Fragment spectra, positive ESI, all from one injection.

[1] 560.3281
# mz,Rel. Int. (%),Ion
560.3264,100,precursor
545.3018,21,
544.3009,9,
543.3002,40,C24H47O13+ (loss of NH3)
525.2729,12,
409.0241,9,
343.1202,10,C12H23O11+
343.0908,9,
323.1666,9,
283.1759,9,C12H27O7+
239.1364,10,
221.1362,12,C10H21O5+
218.1107,10,
212.0729,10,
199.0635,9,
181.0843,12,C10H13O3+
181.0521,9,
177.1110,10,C8H17O4+
177.0516,9,
175.0733,12,
173.0826,9,
169.1198,10,
147.0460,10,
133.0882,22,
133.0137,12,C4H5O5+
131.0698,11,C6H11O3+
90.0635,11,
89.0593,12,C4H9O2+
Annotation?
Ion formula C24H50NO13+; adduct and structure open. This scan alone may not settle the call. Eluted at 2.7 min.

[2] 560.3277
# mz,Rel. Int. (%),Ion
560.3247,49,precursor
546.4211,9,
545.3062,8,
544.3040,22,
543.3017,100,C24H47O13+ (loss of NH3)
499.2811,7,
325.0885,9,
313.0913,8,
261.1404,16,
213.1164,7,
199.0927,11,
182.0555,10,
181.0870,15,C10H13O3+
181.0479,24,C9H9O4+
177.1154,8,
175.1049,8,
157.0814,9,
155.0728,12,
152.9842,8,
143.0707,9,C7H11O3+
135.0690,9,
133.1147,8,
133.0887,39,
121.1619,8,
113.0635,9,
111.0465,19,
109.0311,8,
99.0410,15,
What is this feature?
Ion formula C24H50NO13+; adduct and structure open. This scan alone may not settle the call. Eluted at 2.8 min.

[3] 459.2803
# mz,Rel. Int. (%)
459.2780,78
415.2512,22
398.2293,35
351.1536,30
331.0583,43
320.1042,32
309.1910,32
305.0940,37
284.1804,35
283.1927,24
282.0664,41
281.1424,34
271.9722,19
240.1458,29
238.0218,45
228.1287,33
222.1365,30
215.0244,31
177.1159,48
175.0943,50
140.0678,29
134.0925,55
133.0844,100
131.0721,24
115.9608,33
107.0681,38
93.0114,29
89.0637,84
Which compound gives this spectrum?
[M+H]+ of C20H42O11, probably decaethylene glycol, OCCOCCOCCOCCOCCOCCOCCOCCOCCOCCO. Much of the strong signal is not assigned to this ion. Eluted at 2.8 min.

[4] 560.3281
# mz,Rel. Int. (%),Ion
560.3276,94,precursor
544.3013,26,
543.3036,100,C24H47O13+ (loss of NH3)
499.2602,8,
490.5395,7,
455.2661,9,
415.8345,7,
388.9025,9,
349.1877,7,
261.1322,9,C12H21O6+
243.1226,13,C12H19O5+
239.1579,8,
219.1188,7,
195.1228,7,C8H19O5+
177.1124,39,C8H17O4+
175.0961,7,C8H15O4+
173.1113,9,
173.0810,13,C8H13O4+
165.1109,8,C7H17O4+
155.0672,29,
133.9646,7,
133.0844,14,C6H13O3+
131.0689,13,C6H11O3+
125.0611,7,
117.0895,10,C6H13O2+
111.0421,8,
99.0443,15,C5H7O2+
89.0585,14,C4H9O2+
Identity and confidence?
Likely formula C24H46O13 ([M+NH4]+, ion C24H50NO13+). This scan alone may not settle the call. Eluted at 2.9 min.

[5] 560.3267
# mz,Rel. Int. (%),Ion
560.3235,83,precursor
545.3078,13,
544.3092,32,
543.2983,100,C24H47O13+ (loss of NH3)
531.4965,8,
481.8126,7,
455.3170,7,C22H47O9+
404.4856,8,
337.0968,8,C9H21O13+
334.1942,7,
321.1363,8,
301.1168,8,
261.1298,7,
257.1298,7,
243.1214,8,C12H19O5+
225.1061,8,
181.0494,18,C9H9O4+
177.1467,9,C9H21O3+
177.1092,32,
176.0953,8,
175.1027,8,
169.9895,8,
155.0749,10,
133.0872,23,C6H13O3+
111.0810,8,C7H11O+
111.0448,15,C6H7O2+
99.0437,8,C5H7O2+
89.0596,14,C4H9O2+
What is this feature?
Likely formula C24H46O13 ([M+NH4]+, ion C24H50NO13+). This scan alone may not settle the call. Eluted at 2.9 min.

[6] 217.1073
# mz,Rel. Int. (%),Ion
217.1057,58,precursor
199.1279,20,
199.0943,18,
181.0842,17,C10H13O3+ (loss of 2 H2O)
177.9838,15,
174.0883,5,
173.0815,100,C8H13O4+ (loss of C2H4O)
159.0774,12,
155.0700,73,C8H11O3+ (loss of C2H6O2)
141.0057,17,
129.0882,20,
129.0544,23,C6H9O3+ (loss of C4H8O2)
128.8828,8,
125.0925,13,
111.0402,21,
What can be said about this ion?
Tentatively Lactone G (AA-DEG), O=C1CCCCC(=O)OCCOCCO1 (C10H16O5, [M+H]+). This scan alone may not settle the call. Eluted at 2.9 min.
Ranked candidates for C10H16O5 [M+H]+: Lactone G (AA-DEG), O=C1CCCCC(=O)OCCOCCO1, p=0.58 | not listed, p=0.42

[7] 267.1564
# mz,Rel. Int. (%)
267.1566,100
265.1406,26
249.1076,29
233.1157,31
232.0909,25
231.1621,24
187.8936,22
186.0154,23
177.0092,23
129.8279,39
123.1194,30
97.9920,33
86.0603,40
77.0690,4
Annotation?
Ion formula probably C15H23O4+. This scan alone may not settle the call. Much of the strong signal is not assigned to this ion. Eluted at 2.9 min.

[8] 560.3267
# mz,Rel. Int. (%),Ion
560.3266,54,precursor
547.3394,14,
546.3068,10,C23H48NO13+ (loss of CH2)
545.3062,12,
544.3033,29,
543.4309,15,
543.2996,100,C24H47O13+ (loss of NH3)
543.2424,9,
525.2134,10,
499.2734,10,C22H43O12+ (loss of C2H7NO)
393.2094,23,
390.0754,10,
375.1968,11,
350.1855,11,
307.1342,11,C20H19O3+
301.1119,33,C10H21O10+
221.1508,10,
197.0854,12,
181.0494,14,C9H9O4+
177.1186,13,
174.9969,9,
155.0713,9,C8H11O3+
133.0855,18,C6H13O3+
131.0697,13,C6H11O3+
111.0409,11,
107.0700,10,C4H11O3+
99.0473,11,
89.0594,13,C4H9O2+
Best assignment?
Likely formula C24H46O13 ([M+NH4]+, ion C24H50NO13+). This scan alone may not settle the call. Eluted at 2.9 min.

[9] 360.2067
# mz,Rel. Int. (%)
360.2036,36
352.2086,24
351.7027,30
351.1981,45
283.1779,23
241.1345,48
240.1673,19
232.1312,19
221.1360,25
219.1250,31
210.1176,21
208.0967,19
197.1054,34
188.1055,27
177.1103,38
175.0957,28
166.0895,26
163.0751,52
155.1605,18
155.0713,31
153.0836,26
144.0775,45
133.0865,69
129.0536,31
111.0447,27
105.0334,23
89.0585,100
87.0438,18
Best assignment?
By mass alone: 89.0585 C4H9O2+, 87.0438 C4H7O2+. Eluted at 3.1 min.

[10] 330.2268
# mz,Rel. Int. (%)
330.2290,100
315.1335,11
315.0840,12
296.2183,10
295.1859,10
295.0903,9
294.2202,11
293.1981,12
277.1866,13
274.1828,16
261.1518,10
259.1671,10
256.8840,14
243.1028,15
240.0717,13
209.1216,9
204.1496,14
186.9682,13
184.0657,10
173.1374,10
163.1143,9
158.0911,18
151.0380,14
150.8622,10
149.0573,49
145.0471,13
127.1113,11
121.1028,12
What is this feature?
Ion formula probably C17H32NO5+. This scan alone may not settle the call. Much of the strong signal is not assigned to this ion. Eluted at 3.9 min.

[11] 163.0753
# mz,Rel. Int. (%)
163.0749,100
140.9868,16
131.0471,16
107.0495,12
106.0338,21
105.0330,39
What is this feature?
Ion formula C10H11O2+; adduct and structure open. May be an in-source fragment. Eluted at 4.1 min.

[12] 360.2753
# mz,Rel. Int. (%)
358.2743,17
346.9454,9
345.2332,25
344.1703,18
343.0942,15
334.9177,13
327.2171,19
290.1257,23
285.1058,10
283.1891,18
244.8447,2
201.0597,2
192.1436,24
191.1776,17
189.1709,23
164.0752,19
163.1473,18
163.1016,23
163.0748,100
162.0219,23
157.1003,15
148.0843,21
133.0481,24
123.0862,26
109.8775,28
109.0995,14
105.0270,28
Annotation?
Tentative formulas, best first: C19H38NO5+ 0.12. Eluted at 4.1 min.

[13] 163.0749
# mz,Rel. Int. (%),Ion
163.0752,100,precursor
147.0893,7,
143.9908,23,
117.0550,15,
107.0844,11,C8H11+ (loss of C2O2)
105.0328,99,C7H5O+ (loss of C3H6O)
84.9587,12,
Annotation?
Ion formula probably C10H11O2+. May be an in-source fragment. Eluted at 4.1 min.

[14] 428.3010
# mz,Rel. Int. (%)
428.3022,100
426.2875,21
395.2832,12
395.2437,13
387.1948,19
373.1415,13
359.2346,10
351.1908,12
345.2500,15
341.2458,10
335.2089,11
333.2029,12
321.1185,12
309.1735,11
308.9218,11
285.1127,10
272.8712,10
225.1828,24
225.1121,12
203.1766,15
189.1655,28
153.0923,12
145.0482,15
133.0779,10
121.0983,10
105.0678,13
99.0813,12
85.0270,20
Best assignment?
By mass alone: 99.0813 C6H11O+. Eluted at 4.3 min.

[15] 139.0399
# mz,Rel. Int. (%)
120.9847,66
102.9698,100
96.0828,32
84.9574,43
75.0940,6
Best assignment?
Ion formula probably C7H7O3+. This scan alone may not settle the call. Much of the strong signal is not assigned to this ion. Eluted at 4.4 min.

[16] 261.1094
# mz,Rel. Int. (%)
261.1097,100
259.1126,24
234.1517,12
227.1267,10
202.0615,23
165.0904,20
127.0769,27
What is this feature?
Ion formula probably C13H18NaO4+. This scan alone may not settle the call. Eluted at 4.4 min.

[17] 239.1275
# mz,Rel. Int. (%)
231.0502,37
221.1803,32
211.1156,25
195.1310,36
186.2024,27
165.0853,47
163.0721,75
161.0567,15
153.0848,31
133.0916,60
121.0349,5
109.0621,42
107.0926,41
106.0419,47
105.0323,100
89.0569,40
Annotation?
Ion formula C13H19O4+; adduct and structure open. This scan alone may not settle the call. Much of the strong signal is not assigned to this ion. Eluted at 4.4 min.

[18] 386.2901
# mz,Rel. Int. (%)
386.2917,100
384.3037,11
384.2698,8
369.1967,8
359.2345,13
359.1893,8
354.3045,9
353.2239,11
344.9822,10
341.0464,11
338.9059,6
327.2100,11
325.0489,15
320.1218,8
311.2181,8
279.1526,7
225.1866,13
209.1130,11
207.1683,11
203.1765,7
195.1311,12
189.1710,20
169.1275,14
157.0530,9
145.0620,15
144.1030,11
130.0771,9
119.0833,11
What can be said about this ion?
Ion formula probably C21H40NO5+. This scan alone may not settle the call. Eluted at 4.7 min.

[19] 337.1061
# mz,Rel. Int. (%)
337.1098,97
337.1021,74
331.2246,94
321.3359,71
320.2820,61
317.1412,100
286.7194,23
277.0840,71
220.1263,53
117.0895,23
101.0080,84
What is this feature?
Ion formula probably C18H18NaO5+. This ion alone may not settle the call. Eluted at 4.8 min.

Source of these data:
Organism: Homo sapiens
Acquired on: maXis
Material: skin swab, Armpit
Time: week 8
Clinical group: healthy
Method: C18 positive ESI, maXis Q-TOF
Treatment: personal products resumed
Data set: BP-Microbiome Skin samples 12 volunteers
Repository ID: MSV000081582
